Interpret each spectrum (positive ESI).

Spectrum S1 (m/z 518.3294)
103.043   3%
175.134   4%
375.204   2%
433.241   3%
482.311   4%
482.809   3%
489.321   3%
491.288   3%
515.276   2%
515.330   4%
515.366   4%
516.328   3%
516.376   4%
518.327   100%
Best ion formula, uncertain: C26H49NO7P+. A better scan would help confirm this. RT = 429 s

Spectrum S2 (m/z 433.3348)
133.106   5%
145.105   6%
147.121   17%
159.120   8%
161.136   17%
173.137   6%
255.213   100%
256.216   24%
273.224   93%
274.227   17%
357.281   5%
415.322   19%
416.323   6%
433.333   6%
Best ion formula, uncertain: C27H45O4+. A better scan would help confirm this. (p = 0.89). RT = 430 s.
Assigned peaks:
433.333: C27H45O4+ (precursor)
415.322: C27H43O3+ (loss of H2O)
357.281: C24H37O2+ (loss of C3H8O2)
273.224: C19H29O+
255.213: C19H27+
Chance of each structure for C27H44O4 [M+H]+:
CC1COC(C2(O)OC3CC4C5CCC6CC(O)CCC6(C)C5CCC4(C)C3C2C)C1: 17%
CC1COC2(OC3CC4C5CCC6CC(O)CCC6(C)C5CCC4(C)C3C2C)C(O)C1: 4%
Barbourgenin, CC1C2C(CC3C4CCC5CC(O)CCC5(C)C4CCC32C)OC12CCC(CO)CO2: 4%
not listed: 75%

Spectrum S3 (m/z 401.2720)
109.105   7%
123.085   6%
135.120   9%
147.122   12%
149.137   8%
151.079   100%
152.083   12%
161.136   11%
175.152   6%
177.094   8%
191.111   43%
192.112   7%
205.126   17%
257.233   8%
Composition C25H37O4+; not identified further. A better scan would help confirm this. Some main peaks are unassigned, so the spectrum may be mixed. RT = 432 s

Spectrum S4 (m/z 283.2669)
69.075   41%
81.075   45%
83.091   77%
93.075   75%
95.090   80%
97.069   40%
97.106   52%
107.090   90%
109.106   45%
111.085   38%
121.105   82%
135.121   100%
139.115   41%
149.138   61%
Best ion formula, uncertain: C18H35O2+. A better scan would help confirm this. Some main peaks are unassigned, so the spectrum may be mixed. RT = 435 s

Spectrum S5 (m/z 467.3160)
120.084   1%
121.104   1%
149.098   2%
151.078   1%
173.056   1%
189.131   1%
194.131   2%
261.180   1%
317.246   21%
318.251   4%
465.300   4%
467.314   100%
Best ion formula, uncertain: C28H44NaO4+. A better scan would help confirm this. (p = 0.80). RT = 438 s.
Assigned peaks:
467.314: C28H44NaO4+ (precursor)
317.246: C19H34NaO2+
151.078: C9H11O2+
149.098: C10H13O+

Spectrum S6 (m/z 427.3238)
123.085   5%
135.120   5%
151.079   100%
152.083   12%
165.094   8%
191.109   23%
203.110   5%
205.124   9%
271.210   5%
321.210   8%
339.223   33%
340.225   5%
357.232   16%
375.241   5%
Best ion formula, uncertain: C28H43O3+. Some main peaks are unassigned, so the spectrum may be mixed. RT = 438 s

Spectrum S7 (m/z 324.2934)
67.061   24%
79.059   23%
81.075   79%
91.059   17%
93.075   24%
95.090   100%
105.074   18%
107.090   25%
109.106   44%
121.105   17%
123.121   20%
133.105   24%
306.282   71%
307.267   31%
Best ion formula, uncertain: C20H38NO2+. A better scan would help confirm this. Some main peaks are unassigned, so the spectrum may be mixed. RT = 438 s

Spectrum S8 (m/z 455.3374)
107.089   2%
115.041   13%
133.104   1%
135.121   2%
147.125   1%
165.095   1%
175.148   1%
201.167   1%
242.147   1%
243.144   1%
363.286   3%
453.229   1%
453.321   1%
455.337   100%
Likely formula C24H48O6 ([M+Na]+, ion C24H48NaO6+). A better scan would help confirm this. (p = 0.93). RT = 442 s.
Assigned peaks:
455.337: C24H48NaO6+ (precursor)
201.167: C15H21+
115.041: C5H7O3+

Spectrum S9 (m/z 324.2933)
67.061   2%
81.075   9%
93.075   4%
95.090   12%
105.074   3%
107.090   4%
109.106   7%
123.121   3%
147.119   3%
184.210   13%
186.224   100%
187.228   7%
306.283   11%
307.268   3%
Likely the lipid NAE 18:2 (C20H37NO2, [M+H]+). (p = 0.86). RT = 443 s.
Assigned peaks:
306.283: C20H36NO+ (loss of H2O)
186.224: C12H28N+

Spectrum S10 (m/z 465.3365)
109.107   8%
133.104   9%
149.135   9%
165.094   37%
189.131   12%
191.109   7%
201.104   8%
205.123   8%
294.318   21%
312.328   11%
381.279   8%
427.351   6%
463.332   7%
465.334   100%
Composition C29H46NaO3+; not identified further. Another ion of the same compound would help confirm this. RT = 445 s

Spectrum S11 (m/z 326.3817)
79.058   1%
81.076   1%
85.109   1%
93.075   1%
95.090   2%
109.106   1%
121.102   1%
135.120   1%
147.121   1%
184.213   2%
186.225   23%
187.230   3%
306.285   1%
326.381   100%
Tentatively Didecyl-dimethylammonium, CCCCCCCCCC[N+](C)(C)CCCCCCCCCC or a related isomer (C22H48N, [M]+). A better scan would help confirm this. (p = 0.61). RT = 450 s.
Assigned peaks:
326.381: C22H48N+ (precursor)
186.225: C12H28N+
Chance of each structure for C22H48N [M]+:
Didecyl-dimethylammonium, CCCCCCCCCC[N+](C)(C)CCCCCCCCCC: 61%
not listed: 39%

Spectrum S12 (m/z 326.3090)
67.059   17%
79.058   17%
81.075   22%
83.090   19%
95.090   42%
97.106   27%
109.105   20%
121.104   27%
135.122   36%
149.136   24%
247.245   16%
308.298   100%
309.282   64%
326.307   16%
Likely formula C20H39NO2 ([M+H]+, ion C20H40NO2+). Some main peaks are unassigned, so the spectrum may be mixed. RT = 465 s

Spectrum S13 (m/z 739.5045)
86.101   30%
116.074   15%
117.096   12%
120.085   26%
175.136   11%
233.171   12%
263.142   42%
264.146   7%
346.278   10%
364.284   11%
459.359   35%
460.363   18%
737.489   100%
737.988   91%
Best ion formula, uncertain: C42H67N4O7+. A better scan would help confirm this. RT = 475 s

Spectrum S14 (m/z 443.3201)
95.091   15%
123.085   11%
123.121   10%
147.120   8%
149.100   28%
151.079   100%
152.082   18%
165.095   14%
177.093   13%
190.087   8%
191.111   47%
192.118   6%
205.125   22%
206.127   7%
Best ion formula, uncertain: C28H43O4+. A better scan would help confirm this. Some main peaks are unassigned, so the spectrum may be mixed. RT = 475 s

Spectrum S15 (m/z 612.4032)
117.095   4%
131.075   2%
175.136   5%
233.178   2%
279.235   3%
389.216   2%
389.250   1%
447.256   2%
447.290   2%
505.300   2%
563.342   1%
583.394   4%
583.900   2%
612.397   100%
No annotation. RT = 485 s

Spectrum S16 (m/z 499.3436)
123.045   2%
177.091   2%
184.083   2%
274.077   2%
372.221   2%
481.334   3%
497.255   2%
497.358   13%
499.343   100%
Best ion formula, uncertain: C29H48NaO5+. A better scan would help confirm this. RT = 489 s

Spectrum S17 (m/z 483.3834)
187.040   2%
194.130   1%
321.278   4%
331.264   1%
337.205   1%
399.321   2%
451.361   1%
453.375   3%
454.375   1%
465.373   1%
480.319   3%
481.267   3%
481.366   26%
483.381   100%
Best ion formula, uncertain: C30H52NaO3+. A better scan would help confirm this. RT = 491 s

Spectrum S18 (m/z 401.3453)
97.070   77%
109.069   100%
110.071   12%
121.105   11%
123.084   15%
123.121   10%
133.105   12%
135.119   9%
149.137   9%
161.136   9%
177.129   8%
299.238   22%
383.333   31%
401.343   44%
Likely formula C27H44O2 ([M+H]+, ion C27H45O2+). Some main peaks are unassigned, so the spectrum may be mixed. RT = 491 s

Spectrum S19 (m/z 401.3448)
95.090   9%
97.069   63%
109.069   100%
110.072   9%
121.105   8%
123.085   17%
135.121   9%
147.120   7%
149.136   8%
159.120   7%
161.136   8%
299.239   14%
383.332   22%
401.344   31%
Likely formula C27H44O2 ([M+H]+, ion C27H45O2+). Some main peaks are unassigned, so the spectrum may be mixed. RT = 494 s

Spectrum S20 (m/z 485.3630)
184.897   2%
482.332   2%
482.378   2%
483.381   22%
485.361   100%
Composition C29H50NaO4+; not identified further. Another ion of the same compound would help confirm this. RT = 498 s

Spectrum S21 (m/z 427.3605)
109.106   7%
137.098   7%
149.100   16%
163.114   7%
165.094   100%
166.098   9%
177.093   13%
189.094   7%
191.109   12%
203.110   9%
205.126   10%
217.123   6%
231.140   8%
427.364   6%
Composition C29H47O2+; not identified further. A better scan would help confirm this. Some main peaks are unassigned, so the spectrum may be mixed. RT = 498 s

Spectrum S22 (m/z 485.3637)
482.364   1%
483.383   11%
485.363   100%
Composition C29H50NaO4+; not identified further. Another ion of the same compound would help confirm this. RT = 499 s

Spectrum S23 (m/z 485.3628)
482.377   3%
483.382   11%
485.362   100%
Composition C29H50NaO4+; not identified further. Another ion of the same compound would help confirm this. RT = 501 s

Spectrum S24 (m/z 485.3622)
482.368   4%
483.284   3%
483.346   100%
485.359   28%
Best ion formula, uncertain: C29H50NaO4+. RT = 514 s

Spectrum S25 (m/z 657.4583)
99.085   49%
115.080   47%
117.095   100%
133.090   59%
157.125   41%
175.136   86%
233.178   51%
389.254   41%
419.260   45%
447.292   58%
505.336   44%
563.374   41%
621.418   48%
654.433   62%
Best ion formula, uncertain: C34H66NaO10+. The call may need more than this one scan. Some main peaks are unassigned, so the spectrum may be mixed. RT = 574 s

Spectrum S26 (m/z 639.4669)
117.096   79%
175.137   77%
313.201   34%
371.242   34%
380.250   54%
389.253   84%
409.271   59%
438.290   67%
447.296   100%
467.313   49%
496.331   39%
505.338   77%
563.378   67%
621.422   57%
Unknown. RT = 646 s

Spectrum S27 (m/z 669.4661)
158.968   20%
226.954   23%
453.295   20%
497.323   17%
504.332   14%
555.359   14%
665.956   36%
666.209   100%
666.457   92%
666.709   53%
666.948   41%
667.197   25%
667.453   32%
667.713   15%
Unknown. RT = 720 s

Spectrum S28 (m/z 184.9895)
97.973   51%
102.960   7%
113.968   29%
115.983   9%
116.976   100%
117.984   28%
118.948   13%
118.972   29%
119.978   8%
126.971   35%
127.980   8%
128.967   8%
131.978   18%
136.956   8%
Reads as inorganic or metal-containing ion. (p = 0.80). RT = 745 s

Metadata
Source: Mus musculus
Instrument: impact
This injection: treatment: uninfected control; material: feces; extract: 50% methanol; latitude and longitude as deposited: 32.84 N, 117.26 W; health: healthy; infection phase: post; time: day 90 post-infection; method: LC-MS C18 positive ESI, maXis Impact
MassIVE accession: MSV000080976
